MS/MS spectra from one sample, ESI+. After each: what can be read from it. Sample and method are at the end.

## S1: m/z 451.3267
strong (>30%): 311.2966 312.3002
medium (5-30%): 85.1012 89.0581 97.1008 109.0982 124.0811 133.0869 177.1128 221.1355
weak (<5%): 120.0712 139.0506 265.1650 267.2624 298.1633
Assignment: Low-mass fragments fit 97.1008 C7H13+, 85.1012 C6H13+. It comes off at 476 s.

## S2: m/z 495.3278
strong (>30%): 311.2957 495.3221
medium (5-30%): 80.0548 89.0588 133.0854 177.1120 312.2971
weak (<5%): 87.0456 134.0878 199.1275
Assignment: Candidate ion formulas, none certain: C23H47N2O9+ 0.11. Low-mass fragments fit 89.0588 C4H9O2+. Commonly read as 89.0588 (polyethylene glycol unit), though other structures fit. It comes off at 475 s.

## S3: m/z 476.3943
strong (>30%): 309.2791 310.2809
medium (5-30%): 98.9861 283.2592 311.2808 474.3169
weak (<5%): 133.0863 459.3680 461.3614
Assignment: The ion is C26H54NO6+. Much of the strong signal is not assigned to this ion. It comes off at 462 s.

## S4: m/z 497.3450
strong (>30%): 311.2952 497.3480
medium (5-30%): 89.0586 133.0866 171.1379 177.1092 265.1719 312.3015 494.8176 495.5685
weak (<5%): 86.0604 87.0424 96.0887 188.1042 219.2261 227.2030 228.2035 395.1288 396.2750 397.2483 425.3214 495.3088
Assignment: Low-mass fragments fit 171.1379 C10H19O2+, 89.0586 C4H9O2+. Commonly read as 89.0586 (polyethylene glycol unit), though other structures fit. It comes off at 471 s.

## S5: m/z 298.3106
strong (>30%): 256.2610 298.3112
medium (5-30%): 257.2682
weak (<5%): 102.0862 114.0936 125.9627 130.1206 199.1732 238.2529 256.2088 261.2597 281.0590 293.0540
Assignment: The ion is C19H40NO+. It comes off at 475 s.

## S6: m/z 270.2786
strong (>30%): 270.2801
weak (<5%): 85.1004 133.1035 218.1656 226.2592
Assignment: Best ion formula, uncertain: C17H36NO+. It comes off at 458 s.

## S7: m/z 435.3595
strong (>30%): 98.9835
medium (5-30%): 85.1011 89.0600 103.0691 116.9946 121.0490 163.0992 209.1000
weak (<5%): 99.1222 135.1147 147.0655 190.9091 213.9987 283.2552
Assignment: Tentatively Tris(2-ethylhexyl)phosphate, CCCCC(CC)COP(=O)(OCC(CC)CCCC)OCC(CC)CCCC (C24H51O4P, [M+H]+). This scan alone may not settle the call. Confidence 0.62. It comes off at 470 s.
Peak formulas, by exact mass: m/z 98.9835 H4O4P+; m/z 85.1011 C6H13+
Ranked candidates for C24H51O4P [M+H]+: Tris(2-ethylhexyl)phosphate, CCCCC(CC)COP(=O)(OCC(CC)CCCC)OCC(CC)CCCC 62%; dodecyl dihexyl phosphate, CCCCCCCCCCCCOP(=O)(OCCCCCC)OCCCCCC 7%; trioctyl phosphate, CCCCCCCCOP(=O)(OCCCCCCCC)OCCCCCCCC 5%; didodecyl hydrogen phosphate, CCCCCCCCCCCCOP(=O)(O)OCCCCCCCCCCCC 3%; not listed 23%

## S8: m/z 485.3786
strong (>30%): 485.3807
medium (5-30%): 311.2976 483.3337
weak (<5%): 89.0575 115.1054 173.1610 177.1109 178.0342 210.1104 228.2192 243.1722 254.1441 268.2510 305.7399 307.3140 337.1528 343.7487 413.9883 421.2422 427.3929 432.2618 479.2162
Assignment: Best ion formula, uncertain: C26H54NaO6+. This ion alone may not settle the call. It comes off at 477 s.

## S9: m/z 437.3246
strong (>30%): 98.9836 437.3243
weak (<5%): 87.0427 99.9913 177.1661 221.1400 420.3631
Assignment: Best ion formula, uncertain: C24H46NaO5+. This ion alone may not settle the call. Confidence 0.64. It comes off at 464 s.

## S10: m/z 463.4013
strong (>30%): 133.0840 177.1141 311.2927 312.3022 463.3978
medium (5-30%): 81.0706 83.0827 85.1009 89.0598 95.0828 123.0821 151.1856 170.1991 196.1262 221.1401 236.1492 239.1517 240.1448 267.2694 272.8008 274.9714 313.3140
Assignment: The ion is C26H55O6+. This scan alone may not settle the call. Much of the strong signal is not assigned to this ion. It comes off at 476 s.

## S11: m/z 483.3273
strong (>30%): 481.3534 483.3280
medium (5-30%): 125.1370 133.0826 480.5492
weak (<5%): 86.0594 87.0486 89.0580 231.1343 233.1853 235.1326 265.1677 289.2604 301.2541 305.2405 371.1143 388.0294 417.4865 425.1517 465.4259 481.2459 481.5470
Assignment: Low-mass fragments fit 86.0594 C4H8NO+. It comes off at 466 s.

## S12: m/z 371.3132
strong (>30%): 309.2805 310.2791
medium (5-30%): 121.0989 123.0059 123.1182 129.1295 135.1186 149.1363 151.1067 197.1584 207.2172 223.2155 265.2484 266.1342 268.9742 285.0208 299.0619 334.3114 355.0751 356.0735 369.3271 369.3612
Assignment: The ion is C22H43O4+. This scan alone may not settle the call. It comes off at 465 s.

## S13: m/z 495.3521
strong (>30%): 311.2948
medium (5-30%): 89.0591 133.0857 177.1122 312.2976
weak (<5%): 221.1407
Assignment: Best ion formula, uncertain: C24H52N2O6P+. This scan alone may not settle the call. Confidence 0.70. It comes off at 474 s.
Peak formulas, by exact mass: m/z 311.2948 C20H39O2+

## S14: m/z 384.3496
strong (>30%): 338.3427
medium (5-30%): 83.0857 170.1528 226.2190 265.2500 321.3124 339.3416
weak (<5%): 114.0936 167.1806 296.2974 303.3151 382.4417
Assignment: C23H46NO3+; most likely C23H45NO3 as [M+H]+. No structure assigned. This scan alone may not settle the call. Confidence 0.70. It comes off at 461 s.
Peak formulas, by exact mass: m/z 338.3427 C22H44NO+; m/z 170.1528 C10H20NO+; m/z 83.0857 C6H11+

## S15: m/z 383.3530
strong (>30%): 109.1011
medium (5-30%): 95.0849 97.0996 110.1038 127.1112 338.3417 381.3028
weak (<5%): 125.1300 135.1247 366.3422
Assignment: C24H47O3+; most likely C24H46O3 as [M+H]+. No structure assigned. Confidence 0.87. It comes off at 468 s.
Peak formulas, by exact mass: m/z 127.1112 C8H15O+; m/z 109.1011 C8H13+; m/z 95.0849 C7H11+

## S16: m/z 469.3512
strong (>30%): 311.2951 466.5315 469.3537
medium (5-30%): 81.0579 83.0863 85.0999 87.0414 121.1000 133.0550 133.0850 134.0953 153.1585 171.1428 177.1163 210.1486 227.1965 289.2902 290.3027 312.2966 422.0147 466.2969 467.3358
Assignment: Best ion formula, uncertain: C27H49O6+. This scan alone may not settle the call. It comes off at 473 s.

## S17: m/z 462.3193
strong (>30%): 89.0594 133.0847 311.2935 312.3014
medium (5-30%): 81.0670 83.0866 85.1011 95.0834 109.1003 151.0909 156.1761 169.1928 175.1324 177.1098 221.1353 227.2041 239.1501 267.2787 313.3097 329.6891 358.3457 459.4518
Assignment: Best ion formula, uncertain: C27H44NO5+. This scan alone may not settle the call. Confidence 0.81. It comes off at 476 s.
Peak formulas, by exact mass: m/z 311.2935 C20H39O2+; m/z 239.1501 C13H21NO3+•; m/z 175.1324 C9H19O3+; m/z 109.1003 C8H13+; m/z 85.1011 C6H13+

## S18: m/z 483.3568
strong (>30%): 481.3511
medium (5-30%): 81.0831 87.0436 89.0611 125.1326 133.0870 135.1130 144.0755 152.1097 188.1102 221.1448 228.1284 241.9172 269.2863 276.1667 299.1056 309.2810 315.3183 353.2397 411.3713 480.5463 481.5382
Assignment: Low-mass fragments fit 125.1326 C9H17+, 87.0436 C4H7O2+. It comes off at 460 s.

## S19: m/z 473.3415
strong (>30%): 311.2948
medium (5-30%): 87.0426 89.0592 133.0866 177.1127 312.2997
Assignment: [M+Na]+ of C31H46O2; probably Phylloquinone, CC(=CCC1=C(C)C(=O)c2ccccc2C1=O)CCCC(C)CCCC(C)CCCC(C)C or a near isomer. This scan alone may not settle the call. Confidence 0.73. It comes off at 474 s.
Peak formulas, by exact mass: m/z 311.2948 C20H39O2+
Ranked candidates for C31H46O2 [M+Na]+: Phylloquinone, CC(=CCC1=C(C)C(=O)c2ccccc2C1=O)CCCC(C)CCCC(C)CCCC(C)C 41%; not listed 59%

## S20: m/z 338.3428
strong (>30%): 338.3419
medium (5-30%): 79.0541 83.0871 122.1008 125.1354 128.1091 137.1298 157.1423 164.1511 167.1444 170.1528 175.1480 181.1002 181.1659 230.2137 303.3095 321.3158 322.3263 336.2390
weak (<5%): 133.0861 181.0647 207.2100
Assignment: Best ion formula, uncertain: C22H44NO+. This scan alone may not settle the call. It comes off at 460 s.

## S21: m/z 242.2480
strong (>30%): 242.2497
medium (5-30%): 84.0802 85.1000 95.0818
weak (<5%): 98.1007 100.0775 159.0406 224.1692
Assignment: The ion is C15H32NO+. This scan alone may not settle the call. It comes off at 453 s.

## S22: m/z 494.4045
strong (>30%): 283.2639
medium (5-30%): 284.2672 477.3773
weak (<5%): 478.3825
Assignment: The ion is C26H56NO7+. Much of the strong signal is not assigned to this ion. It comes off at 454 s.

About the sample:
Organism or sample type: Homo sapiens
Mass spectrometer: maXis impact HD
Run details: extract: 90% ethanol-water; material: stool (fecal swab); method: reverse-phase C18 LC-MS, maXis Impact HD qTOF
Data set: American Gut Phase 1 - Metabolomics
Accession: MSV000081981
